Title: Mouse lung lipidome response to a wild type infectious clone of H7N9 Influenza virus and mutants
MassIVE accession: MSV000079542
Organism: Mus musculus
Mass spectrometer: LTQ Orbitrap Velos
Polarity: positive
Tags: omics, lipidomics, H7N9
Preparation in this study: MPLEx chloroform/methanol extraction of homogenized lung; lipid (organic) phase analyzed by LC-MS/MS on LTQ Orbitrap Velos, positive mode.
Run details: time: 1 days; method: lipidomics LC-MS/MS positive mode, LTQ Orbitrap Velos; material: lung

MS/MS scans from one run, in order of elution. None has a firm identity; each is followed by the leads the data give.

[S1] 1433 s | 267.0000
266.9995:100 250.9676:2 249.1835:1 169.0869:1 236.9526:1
Reads as inorganic or metal-containing ion. A better scan would help confirm this.

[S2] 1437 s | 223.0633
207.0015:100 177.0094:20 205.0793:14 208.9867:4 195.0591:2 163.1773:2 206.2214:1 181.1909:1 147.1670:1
Reads as siloxane background ion. A better scan would help confirm this.

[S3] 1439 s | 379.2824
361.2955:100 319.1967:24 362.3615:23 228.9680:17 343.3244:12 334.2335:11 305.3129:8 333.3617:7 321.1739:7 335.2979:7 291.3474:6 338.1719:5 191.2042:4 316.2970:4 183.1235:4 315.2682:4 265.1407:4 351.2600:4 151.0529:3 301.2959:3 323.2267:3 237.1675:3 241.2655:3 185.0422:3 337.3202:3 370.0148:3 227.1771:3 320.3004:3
Best ion formula, uncertain: C21H40NaO4+. This ion alone may not settle the call. Some main peaks are unassigned, so the spectrum may be mixed.

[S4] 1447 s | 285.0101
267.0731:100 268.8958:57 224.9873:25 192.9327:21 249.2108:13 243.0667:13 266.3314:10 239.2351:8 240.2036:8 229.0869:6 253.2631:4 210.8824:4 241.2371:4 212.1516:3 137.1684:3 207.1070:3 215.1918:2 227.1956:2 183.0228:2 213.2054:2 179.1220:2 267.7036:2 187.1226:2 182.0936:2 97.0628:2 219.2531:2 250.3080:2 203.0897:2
Reads as inorganic or metal-containing ion. A better scan would help confirm this.

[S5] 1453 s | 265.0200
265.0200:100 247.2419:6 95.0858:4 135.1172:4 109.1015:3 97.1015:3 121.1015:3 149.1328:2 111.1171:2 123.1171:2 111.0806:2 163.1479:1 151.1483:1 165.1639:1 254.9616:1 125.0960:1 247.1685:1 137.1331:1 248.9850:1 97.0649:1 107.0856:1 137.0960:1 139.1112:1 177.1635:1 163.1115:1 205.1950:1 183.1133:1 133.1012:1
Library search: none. No formula scored well.

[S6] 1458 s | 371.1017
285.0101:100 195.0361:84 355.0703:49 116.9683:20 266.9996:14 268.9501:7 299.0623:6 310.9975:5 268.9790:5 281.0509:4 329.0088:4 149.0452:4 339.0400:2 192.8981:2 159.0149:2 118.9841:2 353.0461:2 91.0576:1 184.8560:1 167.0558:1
Reads as siloxane background ion.

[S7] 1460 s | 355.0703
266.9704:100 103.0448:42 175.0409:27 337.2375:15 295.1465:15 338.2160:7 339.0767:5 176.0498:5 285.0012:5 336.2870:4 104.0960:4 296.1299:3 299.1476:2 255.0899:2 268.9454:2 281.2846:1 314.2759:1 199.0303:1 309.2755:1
Reads as siloxane background ion. A better scan would help confirm this.

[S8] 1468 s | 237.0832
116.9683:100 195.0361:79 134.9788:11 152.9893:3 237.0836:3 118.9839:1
Reads as calcium adduct ion (CaC8H21O3S+).

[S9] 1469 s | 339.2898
339.2906:100[precursor] 265.2529:22[C18H33O+ (C3H6O2 lost)] 95.0858:18[C7H11+] 121.1014:16[C9H13+] 135.1170:15[C10H15+] 109.1014:14[C8H13+] 97.1014:13[C7H13+] 247.2422:11[C18H31+ (C3H8O3 lost)] 149.1327:9[C11H17+] 111.1170:7[C8H15+] 123.1171:7[C9H15+] 163.1481:5[C12H19+] 107.0857:5[C8H11+] 151.1485:4[C11H19+] 139.1119:4[C9H15O+] 93.0701:3[C7H9+] 137.1327:3[C10H17+] 165.1637:3[C12H21+] 177.1640:3[C13H21+] 111.0804:3[C7H11O+] 125.0963:3[C8H13O+] 153.1276:2[C10H17O+] 97.0649:2[C6H9O+] 191.1795:2[C14H23+] 125.1327:2[C9H17+] 167.1434:2[C11H19O+] 295.0079:1 181.1590:1[C12H21O+]
C21H39O3+; most likely C21H40O4 as [M+H-H2O]+. No structure assigned.

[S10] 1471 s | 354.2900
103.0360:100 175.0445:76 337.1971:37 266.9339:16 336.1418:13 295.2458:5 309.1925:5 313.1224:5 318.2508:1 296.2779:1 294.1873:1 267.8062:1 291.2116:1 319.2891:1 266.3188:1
Reads as siloxane background ion. A better scan would help confirm this.

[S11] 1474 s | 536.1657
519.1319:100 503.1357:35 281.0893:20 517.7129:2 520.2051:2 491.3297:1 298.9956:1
Reads as siloxane background ion. A better scan would help confirm this.

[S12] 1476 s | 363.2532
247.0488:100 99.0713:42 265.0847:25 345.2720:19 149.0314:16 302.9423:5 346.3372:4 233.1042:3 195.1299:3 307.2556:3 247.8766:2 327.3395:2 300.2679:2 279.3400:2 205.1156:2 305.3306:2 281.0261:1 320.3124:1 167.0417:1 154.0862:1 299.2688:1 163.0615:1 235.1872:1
Ion formula C22H35O4+; adduct and structure open. A better scan would help confirm this. Some main peaks are unassigned, so the spectrum may be mixed.

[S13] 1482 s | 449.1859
117.0103:100 243.0186:77[C6H13O6P2+] 147.0208:48[C5H8O3P+] 165.0314:28[C5H10O4P+] 213.0080:16[C5H11O5P2+] 417.1599:13[C19H31O6P2+ (CH4O lost)] 149.0365:13[C5H10O3P+] 179.0470:13[C6H12O4P+] 361.0973:12[C15H23O6P2+ (C5H12O lost)] 197.0574:12 97.0052:8[CH6O3P+] 353.1878:7[C19H30O4P+ (CH5O3P lost)] 215.0832:6[C10H16O3P+] 159.0209:6[C6H8O3P+] 210.9923:5[C5H9O5P2+] 323.1776:5[C18H28O3P+] 371.1991:4 449.1833:4[precursor] 211.0524:4[C10H12O3P+] 387.1487:4[C18H29O5P2+ (C2H6O2 lost)] 331.0863:3 229.0036:2 135.0210:2 98.9845:2 147.1175:2 305.0346:2 267.1155:2 315.1376:1
Best ion formula, uncertain: C20H35O7P2+.

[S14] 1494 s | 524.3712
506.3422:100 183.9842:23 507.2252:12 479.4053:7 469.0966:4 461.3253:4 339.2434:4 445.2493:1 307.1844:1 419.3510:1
Ion formula C26H55NO7P+; adduct and structure open. Some main peaks are unassigned, so the spectrum may be mixed.

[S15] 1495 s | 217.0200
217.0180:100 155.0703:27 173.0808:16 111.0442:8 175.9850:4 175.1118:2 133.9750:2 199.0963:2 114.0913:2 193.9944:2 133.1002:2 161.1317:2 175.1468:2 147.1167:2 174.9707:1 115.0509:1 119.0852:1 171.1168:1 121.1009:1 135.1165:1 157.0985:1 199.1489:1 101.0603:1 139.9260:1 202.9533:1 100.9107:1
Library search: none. No formula scored well.

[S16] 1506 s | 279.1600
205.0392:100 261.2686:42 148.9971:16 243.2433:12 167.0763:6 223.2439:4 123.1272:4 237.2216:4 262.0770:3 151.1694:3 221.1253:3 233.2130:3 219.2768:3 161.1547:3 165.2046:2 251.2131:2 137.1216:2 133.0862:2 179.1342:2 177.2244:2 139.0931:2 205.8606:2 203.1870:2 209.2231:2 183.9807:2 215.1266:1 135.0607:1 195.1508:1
Ion formula C16H23O4+; adduct and structure open. A better scan would help confirm this. Some main peaks are unassigned, so the spectrum may be mixed.

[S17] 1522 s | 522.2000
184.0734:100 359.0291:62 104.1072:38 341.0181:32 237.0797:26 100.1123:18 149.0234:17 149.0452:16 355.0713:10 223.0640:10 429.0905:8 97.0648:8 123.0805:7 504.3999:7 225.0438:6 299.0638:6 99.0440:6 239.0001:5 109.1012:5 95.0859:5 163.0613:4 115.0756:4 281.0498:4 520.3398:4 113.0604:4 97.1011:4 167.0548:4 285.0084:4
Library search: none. No formula scored well. Low-mass fragments fit 123.0805 C8H11O+, 109.1012 C8H13+, 104.1072 C5H14NO+, 100.1123 C6H14N+, 99.0440 C5H7O2+, 97.0648 C6H9O+, 95.0859 C7H11+.

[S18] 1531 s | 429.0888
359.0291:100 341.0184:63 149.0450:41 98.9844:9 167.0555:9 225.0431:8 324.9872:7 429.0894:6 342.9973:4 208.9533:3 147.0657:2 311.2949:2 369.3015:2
Reads as siloxane background ion.

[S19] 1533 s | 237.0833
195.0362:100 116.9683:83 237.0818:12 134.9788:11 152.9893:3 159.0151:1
Reads as calcium adduct ion (CaC8H21O3S+).
